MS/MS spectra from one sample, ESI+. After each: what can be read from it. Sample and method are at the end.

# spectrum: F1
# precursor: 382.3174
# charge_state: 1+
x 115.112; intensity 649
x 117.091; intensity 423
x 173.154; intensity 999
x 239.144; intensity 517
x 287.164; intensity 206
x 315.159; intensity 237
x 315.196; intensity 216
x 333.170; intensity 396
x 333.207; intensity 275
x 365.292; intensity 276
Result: By mass alone: 173.154 C10H21O2+, 117.091 C6H13O2+, 115.112 C7H15O+. No confident formula. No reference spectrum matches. Eluted at 581 s.

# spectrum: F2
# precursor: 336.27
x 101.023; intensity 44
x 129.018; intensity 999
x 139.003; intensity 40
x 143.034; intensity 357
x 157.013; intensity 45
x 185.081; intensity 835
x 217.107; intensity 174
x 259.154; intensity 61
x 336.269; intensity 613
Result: By mass alone: 129.018 C5H5O4+. No confident formula. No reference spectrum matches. Eluted at 584 s.

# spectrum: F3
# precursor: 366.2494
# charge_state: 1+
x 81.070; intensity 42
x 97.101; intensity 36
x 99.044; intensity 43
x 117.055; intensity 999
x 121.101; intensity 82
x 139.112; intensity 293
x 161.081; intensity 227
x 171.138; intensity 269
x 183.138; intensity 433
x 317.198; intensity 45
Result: By mass alone: 171.138 C10H19O2+, 161.081 C7H13O4+, 139.112 C9H15O+, 121.101 C9H13+, 117.055 C5H9O3+. No confident formula. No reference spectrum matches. Eluted at 585 s.

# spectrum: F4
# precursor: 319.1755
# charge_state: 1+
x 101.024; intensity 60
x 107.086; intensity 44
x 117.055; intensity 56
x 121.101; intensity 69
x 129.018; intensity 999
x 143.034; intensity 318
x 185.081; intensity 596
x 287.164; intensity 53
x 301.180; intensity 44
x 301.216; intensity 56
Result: By mass alone: 143.034 C6H7O4+, 129.018 C5H5O4+, 121.101 C9H13+, 117.055 C5H9O3+, 101.024 C4H5O3+. No confident formula. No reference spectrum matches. Eluted at 586 s.

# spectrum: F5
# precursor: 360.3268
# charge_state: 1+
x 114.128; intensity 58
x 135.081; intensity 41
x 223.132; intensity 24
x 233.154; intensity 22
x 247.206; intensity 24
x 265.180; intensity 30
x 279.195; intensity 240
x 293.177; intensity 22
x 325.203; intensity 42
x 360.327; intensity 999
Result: By mass alone: 135.081 C9H11O+, 114.128 C7H16N+. No confident formula. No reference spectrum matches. Eluted at 586 s.

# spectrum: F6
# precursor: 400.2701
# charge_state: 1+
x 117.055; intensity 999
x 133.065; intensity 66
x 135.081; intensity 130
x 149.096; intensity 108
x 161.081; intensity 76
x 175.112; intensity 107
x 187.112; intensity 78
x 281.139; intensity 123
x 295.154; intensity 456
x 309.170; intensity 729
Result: By mass alone: 161.081 C7H13O4+, 149.096 C10H13O+, 135.081 C9H11O+, 117.055 C5H9O3+. No confident formula. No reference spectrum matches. Eluted at 587 s.

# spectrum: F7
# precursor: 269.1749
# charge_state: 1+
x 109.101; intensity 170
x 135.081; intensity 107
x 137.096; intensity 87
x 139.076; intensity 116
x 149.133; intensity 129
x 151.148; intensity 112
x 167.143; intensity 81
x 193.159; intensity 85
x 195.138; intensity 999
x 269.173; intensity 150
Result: By mass alone: 167.143 C11H19O+, 151.148 C11H19+, 149.133 C11H17+, 137.096 C9H13O+, 135.081 C9H11O+, 109.101 C8H13+. No confident formula. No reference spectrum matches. Eluted at 587 s.

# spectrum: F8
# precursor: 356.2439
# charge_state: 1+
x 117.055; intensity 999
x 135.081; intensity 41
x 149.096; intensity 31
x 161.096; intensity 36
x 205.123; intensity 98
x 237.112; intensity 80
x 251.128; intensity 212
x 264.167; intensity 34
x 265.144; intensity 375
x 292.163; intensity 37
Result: By mass alone: 117.055 C5H9O3+. No confident formula. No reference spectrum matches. Eluted at 588 s.

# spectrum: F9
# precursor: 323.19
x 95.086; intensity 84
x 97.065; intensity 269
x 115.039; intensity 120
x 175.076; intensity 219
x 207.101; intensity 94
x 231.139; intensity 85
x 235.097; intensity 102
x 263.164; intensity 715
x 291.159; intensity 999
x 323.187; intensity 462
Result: By mass alone: 115.039 C5H7O3+, 97.065 C6H9O+, 95.086 C7H11+. No confident formula. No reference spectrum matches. Eluted at 590 s.

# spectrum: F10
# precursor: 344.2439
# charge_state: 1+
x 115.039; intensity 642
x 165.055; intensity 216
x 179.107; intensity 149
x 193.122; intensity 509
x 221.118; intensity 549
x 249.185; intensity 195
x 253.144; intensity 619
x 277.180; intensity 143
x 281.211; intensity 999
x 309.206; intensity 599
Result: By mass alone: 115.039 C5H7O3+. No confident formula. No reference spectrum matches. Eluted at 591 s.

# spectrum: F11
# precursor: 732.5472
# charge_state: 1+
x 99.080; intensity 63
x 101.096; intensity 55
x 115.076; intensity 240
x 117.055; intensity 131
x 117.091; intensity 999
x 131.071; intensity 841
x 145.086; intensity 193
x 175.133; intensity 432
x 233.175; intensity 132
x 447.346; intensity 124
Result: By mass alone: 145.086 C7H13O3+, 131.071 C6H11O3+, 117.091 C6H13O2+, 117.055 C5H9O3+, 115.076 C6H11O2+, 101.096 C6H13O+, 99.080 C6H11O+. No confident formula. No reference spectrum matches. Eluted at 592 s.

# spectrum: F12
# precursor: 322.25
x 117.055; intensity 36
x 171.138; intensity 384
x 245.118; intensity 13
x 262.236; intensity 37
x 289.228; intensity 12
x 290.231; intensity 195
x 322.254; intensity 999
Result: By mass alone: 171.138 C10H19O2+, 117.055 C5H9O3+. No confident formula. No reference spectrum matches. Eluted at 593 s.

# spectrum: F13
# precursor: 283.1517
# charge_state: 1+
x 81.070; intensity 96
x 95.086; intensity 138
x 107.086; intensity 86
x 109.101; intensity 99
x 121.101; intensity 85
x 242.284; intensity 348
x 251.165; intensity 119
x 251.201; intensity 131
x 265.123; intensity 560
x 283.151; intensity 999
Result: By mass alone: 121.101 C9H13+, 109.101 C8H13+, 107.086 C8H11+, 95.086 C7H11+, 81.070 C6H9+. No confident formula. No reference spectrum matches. Eluted at 594 s.

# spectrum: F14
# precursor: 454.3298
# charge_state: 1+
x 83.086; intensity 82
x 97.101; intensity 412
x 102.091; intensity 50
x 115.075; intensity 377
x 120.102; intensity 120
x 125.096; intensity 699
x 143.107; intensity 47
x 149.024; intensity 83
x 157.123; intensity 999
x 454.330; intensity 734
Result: By mass alone: 157.123 C9H17O2+, 125.096 C8H13O+, 120.102 C5H14NO2+, 115.075 C6H11O2+, 102.091 C5H12NO+, 97.101 C7H13+, 83.086 C6H11+. No confident formula. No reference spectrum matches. Eluted at 598 s.

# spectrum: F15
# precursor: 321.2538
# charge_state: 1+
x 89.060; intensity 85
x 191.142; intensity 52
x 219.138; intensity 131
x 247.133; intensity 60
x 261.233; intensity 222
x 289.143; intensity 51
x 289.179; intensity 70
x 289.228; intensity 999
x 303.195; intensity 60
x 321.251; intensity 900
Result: By mass alone: 89.060 C4H9O2+. No confident formula. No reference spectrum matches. Eluted at 598 s.

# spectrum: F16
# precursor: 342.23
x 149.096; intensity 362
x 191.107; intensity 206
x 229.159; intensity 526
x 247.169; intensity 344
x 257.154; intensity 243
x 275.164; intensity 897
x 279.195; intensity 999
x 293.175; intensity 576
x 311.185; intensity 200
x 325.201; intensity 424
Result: By mass alone: 149.096 C10H13O+. No confident formula. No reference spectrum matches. Eluted at 599 s.

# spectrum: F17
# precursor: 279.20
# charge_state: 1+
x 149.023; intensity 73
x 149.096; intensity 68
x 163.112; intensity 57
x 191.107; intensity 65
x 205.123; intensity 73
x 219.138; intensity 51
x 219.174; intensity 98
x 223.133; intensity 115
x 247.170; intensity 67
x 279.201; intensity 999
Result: No confident formula. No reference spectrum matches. Eluted at 603 s.

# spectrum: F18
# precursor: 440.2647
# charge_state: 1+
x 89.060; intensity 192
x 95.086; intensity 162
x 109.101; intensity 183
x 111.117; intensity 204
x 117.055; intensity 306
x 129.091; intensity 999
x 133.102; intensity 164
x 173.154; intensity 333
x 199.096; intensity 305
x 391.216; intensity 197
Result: By mass alone: 173.154 C10H21O2+, 133.102 C10H13+, 129.091 C7H13O2+, 117.055 C5H9O3+, 111.117 C8H15+, 109.101 C8H13+, 95.086 C7H11+, 89.060 C4H9O2+. Possible markers: 89.060 (polyethylene glycol unit). No confident formula. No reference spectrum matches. Eluted at 604 s.

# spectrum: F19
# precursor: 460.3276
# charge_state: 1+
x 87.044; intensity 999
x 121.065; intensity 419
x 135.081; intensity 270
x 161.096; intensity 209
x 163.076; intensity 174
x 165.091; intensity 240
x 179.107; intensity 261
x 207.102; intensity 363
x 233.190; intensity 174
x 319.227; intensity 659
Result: By mass alone: 135.081 C9H11O+, 121.065 C8H9O+, 87.044 C4H7O2+. No confident formula. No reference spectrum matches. Eluted at 609 s.

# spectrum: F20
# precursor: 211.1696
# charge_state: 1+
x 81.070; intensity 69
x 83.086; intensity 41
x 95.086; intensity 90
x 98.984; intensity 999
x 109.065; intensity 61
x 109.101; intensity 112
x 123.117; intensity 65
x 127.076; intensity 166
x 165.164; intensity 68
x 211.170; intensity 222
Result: By mass alone: 165.164 C12H21+, 127.076 C7H11O2+, 123.117 C9H15+, 109.101 C8H13+, 109.065 C7H9O+, 95.086 C7H11+, 81.070 C6H9+. No confident formula. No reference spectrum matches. Eluted at 610 s.

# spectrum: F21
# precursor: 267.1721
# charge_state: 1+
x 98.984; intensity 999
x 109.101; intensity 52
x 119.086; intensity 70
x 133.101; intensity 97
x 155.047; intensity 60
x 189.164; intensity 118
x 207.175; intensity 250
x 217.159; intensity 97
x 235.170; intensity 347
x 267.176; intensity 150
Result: By mass alone: 133.101 C10H13+, 119.086 C9H11+, 109.101 C8H13+. No confident formula. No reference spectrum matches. Eluted at 611 s.

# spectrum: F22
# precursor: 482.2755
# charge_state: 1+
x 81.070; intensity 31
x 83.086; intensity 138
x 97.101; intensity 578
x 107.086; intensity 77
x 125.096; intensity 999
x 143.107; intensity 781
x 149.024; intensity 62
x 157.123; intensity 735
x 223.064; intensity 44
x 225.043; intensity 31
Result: By mass alone: 157.123 C9H17O2+, 143.107 C8H15O2+, 125.096 C8H13O+, 107.086 C8H11+, 97.101 C7H13+, 83.086 C6H11+. No confident formula. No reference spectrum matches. Eluted at 612 s.

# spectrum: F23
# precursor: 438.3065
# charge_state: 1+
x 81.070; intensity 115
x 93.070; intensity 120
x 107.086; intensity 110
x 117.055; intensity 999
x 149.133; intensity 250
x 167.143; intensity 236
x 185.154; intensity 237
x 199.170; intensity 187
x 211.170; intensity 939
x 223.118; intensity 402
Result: By mass alone: 167.143 C11H19O+, 149.133 C11H17+, 117.055 C5H9O3+, 107.086 C8H11+, 93.070 C7H9+, 81.070 C6H9+. No confident formula. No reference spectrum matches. Eluted at 614 s.

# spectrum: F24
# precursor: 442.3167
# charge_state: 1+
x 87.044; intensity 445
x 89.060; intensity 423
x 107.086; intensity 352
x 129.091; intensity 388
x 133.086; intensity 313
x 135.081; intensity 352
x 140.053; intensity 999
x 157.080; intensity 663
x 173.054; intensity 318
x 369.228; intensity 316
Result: By mass alone: 135.081 C9H11O+, 133.086 C6H13O3+, 129.091 C7H13O2+, 107.086 C8H11+, 89.060 C4H9O2+, 87.044 C4H7O2+. Possible markers: 133.086 (polyethylene glycol unit), 89.060 (polyethylene glycol unit). No confident formula. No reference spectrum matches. Eluted at 614 s.

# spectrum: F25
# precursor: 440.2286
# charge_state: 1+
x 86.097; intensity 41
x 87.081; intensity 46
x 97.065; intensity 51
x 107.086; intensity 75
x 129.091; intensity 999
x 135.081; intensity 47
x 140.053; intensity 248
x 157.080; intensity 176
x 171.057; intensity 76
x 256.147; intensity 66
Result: By mass alone: 129.091 C7H13O2+, 107.086 C8H11+, 97.065 C6H9O+. No confident formula. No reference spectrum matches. Eluted at 615 s.

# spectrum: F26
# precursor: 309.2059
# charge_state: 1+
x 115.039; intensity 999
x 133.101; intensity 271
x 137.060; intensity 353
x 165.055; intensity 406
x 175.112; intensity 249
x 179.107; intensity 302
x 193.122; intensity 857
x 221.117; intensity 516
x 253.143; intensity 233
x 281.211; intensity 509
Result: By mass alone: 133.101 C10H13+, 115.039 C5H7O3+. No confident formula. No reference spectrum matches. Eluted at 615 s.

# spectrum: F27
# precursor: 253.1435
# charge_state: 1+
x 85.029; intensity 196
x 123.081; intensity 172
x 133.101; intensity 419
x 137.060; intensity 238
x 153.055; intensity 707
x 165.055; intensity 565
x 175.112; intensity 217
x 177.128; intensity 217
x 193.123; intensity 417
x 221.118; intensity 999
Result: By mass alone: 153.055 C8H9O3+, 133.101 C10H13+, 123.081 C8H11O+, 85.029 C4H5O2+. No confident formula. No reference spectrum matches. Eluted at 616 s.

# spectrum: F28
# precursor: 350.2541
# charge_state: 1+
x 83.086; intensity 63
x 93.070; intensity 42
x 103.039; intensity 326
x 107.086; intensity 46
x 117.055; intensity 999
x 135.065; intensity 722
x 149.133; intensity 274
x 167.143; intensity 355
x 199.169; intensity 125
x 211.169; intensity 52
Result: By mass alone: 149.133 C11H17+, 135.065 C5H11O4+, 117.055 C5H9O3+, 103.039 C4H7O3+, 83.086 C6H11+. No confident formula. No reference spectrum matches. Eluted at 617 s.

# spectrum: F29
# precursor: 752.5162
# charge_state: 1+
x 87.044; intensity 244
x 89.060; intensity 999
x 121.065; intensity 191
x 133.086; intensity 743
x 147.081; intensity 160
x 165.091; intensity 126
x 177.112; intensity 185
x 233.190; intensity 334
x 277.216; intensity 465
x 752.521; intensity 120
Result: By mass alone: 165.091 C10H13O2+, 133.086 C6H13O3+, 121.065 C8H9O+, 89.060 C4H9O2+, 87.044 C4H7O2+. Possible markers: 133.086 (polyethylene glycol unit), 89.060 (polyethylene glycol unit). No confident formula. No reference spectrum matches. Eluted at 619 s.

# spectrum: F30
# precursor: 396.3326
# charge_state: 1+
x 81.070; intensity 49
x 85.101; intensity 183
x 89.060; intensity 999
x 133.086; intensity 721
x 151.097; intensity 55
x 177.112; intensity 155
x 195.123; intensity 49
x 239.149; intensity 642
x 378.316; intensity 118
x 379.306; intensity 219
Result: By mass alone: 133.086 C6H13O3+, 89.060 C4H9O2+, 85.101 C6H13+. Possible markers: 133.086 (polyethylene glycol unit), 89.060 (polyethylene glycol unit). No confident formula. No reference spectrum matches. Eluted at 620 s.

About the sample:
Source given for the study: environmental samples
Acquired on: Q Exactive
Extract: solid-phase extraction (PPL)
Material: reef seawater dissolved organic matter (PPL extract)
Setting: coral reef, Moorea
Dataset: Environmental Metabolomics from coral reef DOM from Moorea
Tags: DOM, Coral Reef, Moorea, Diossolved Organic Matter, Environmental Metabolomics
